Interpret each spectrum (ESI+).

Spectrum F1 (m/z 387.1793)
- ++++, over 60%: 387.179 [C20H28NaO6+ precursor]
- ++, 5 to 25%: 369.207 / 369.168 [C20H26NaO5+ (H2O lost)] / 341.175 / 323.165 / 281.154 [C19H21O2+ (CH7NaO4 lost)] / 253.122 [C17H17O2+ (C3H11NaO4 lost)] / 225.128 [C16H17O+ (C4H11NaO5 lost)] / 195.117 [C15H15+ (C5H13NaO6 lost)] / 171.117 [C13H15+] / 157.102 / 121.101 [C9H13+] / 119.086 [C9H11+] / 107.086 [C8H11+]
Assignment: Likely formula C20H28O6 ([M+Na]+, ion C20H28NaO6+). This ion alone may not settle the call. Estimated probability 0.70. Eluted at 8.1 min.

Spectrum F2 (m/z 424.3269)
- ++++, over 60%: 157.122 [C9H17O2+]
- +++, 25 to 60%: 407.208 / 389.190 / 375.181 / 117.091 [C6H13O2+] / 115.076 [C6H11O2+] / 99.081 [C6H11O+]
- ++, 5 to 25%: 389.234 / 371.184 / 361.203 / 347.186 / 107.086 [C8H11+] / 97.065 [C6H9O+] / 81.071 [C6H9+]
Assignment: [M+NH4]+ of C21H42O7; a weak lead is C=CCOCC(C)OCC(C)OCC(C)OCC(C)OCC(C)OCC(C)O or something close to it. Class: Organooxygen compounds. Estimated probability 0.51. Eluted at 9.2 min.
Candidates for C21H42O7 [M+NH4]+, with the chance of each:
  C=CCOCC(C)OCC(C)OCC(C)OCC(C)OCC(C)OCC(C)O (0.29)
  other (0.71)

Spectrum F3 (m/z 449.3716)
- ++++, over 60%: 449.372 [C25H50N2NaO3+ precursor]
- +++, 25 to 60%: 391.366 [C23H48N2NaO+ (C2H2O2 lost)] / 346.309 [C21H41NNaO+ (C4H9NO2 lost)] / 126.053 [C4H9NNaO2+]
- ++, 5 to 25%: 324.327 [C21H42NO+ (C4H8NNaO2 lost)] / 109.102 [C8H13+] / 107.086 [C8H11+] / 89.060
- +, up to 5%: 431.259 / 173.133 [C13H17+] / 145.101 / 133.101 [C10H13+] / 133.086 / 121.102 [C9H13+]
Assignment: [M+Na]+ of C25H50N2O3; a weak lead is carboxymethyl-dimethyl-[3-(octadecanoylamino)propyl]azanium, CCCCCCCCCCCCCCCCCC(=O)NCCC[N+](C)(C)CC(=O)[O-] or something close to it. Estimated probability 0.50. Eluted at 10.7 min.
Candidates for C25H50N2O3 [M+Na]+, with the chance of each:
  carboxymethyl-dimethyl-[3-(octadecanoylamino)propyl]azanium, CCCCCCCCCCCCCCCCCC(=O)NCCC[N+](C)(C)CC(=O)[O-] (0.27)
  other (0.73)

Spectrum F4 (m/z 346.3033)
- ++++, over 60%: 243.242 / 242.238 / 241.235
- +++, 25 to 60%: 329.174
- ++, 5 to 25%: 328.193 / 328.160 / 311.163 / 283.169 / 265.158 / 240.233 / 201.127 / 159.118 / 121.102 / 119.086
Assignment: Fragments with one fitting formula: 121.102 C9H13+, 119.086 C9H11+. No confident formula. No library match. Eluted at 8.6 min.

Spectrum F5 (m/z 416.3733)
- ++++, over 60%: 311.295 [C20H39O2+ (C4H11NO2 lost)] / 132.102 [C6H14NO2+]
- +++, 25 to 60%: 416.374 [C24H50NO4+ precursor]
- ++, 5 to 25%: 114.092 [C6H12NO+] / 88.076 [C4H10NO+]
- +, up to 5%: 150.113 / 109.102 / 95.086 [C7H11+] / 84.081 / 81.070
Assignment: [M+H]+ of C24H49NO4; a weak lead is CCCCCCCCCCCCCCCCCC(=O)OCCN(CCO)CCO or something close to it. Class: Fatty Acyls. Estimated probability 0.64. Eluted at 10.8 min.
Candidates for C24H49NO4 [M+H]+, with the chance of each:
  CCCCCCCCCCCCCCCCCC(=O)OCCN(CCO)CCO (0.64)
  other (0.36)

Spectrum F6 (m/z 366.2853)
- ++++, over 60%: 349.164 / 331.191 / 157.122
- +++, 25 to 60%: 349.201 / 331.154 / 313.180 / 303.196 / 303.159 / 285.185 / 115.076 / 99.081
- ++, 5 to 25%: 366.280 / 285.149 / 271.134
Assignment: Fragments with one fitting formula: 115.076 C6H11O2+, 99.081 C6H11O+. No confident formula. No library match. Eluted at 8.4 min.

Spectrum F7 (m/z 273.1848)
- ++++, over 60%: 273.185 [C18H25O2+ precursor]
- ++, 5 to 25%: 255.174 / 255.138 / 227.143 [C16H19O+ (C2H6O lost)] / 213.127 / 185.132 [C14H17+ (C4H8O2 lost)] / 157.101
- +, up to 5%: 237.164 / 227.179 / 215.144 [C15H19O+ (C3H6O lost)] / 199.112 [C14H15O+ (C4H10O lost)] / 171.117 [C13H15+ (C5H10O2 lost)] / 159.117 [C12H15+ (C6H10O2 lost)] / 121.101 [C9H13+ (C9H12O2 lost)]
Assignment: The ion is C18H25O2+. Estimated probability 1.00. Eluted at 8.0 min.

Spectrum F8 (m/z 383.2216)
- ++++, over 60%: 383.222 [C24H31O4+ precursor]
- +++, 25 to 60%: 365.211 / 133.102 [C10H13+]
- ++, 5 to 25%: 337.217 [C23H29O2+ (CH2O2 lost)] / 185.133 [C14H17+ (C10H14O4 lost)] / 171.117 [C13H15+] / 157.102 / 135.081 [C9H11O+] / 123.081 [C8H11O+] / 121.101 [C9H13+] / 109.102 [C8H13+] / 107.086 [C8H11+] / 95.086 [C7H11+] / 81.071 [C6H9+]
Assignment: The ion is C24H31O4+. Estimated probability 0.94. Eluted at 10.1 min.

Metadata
Source given for the study: environmental samples
Acquired on: Q Exactive
Preparation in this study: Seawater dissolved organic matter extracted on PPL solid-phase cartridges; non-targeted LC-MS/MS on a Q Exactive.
Extract: PPL solid-phase extraction
Setting: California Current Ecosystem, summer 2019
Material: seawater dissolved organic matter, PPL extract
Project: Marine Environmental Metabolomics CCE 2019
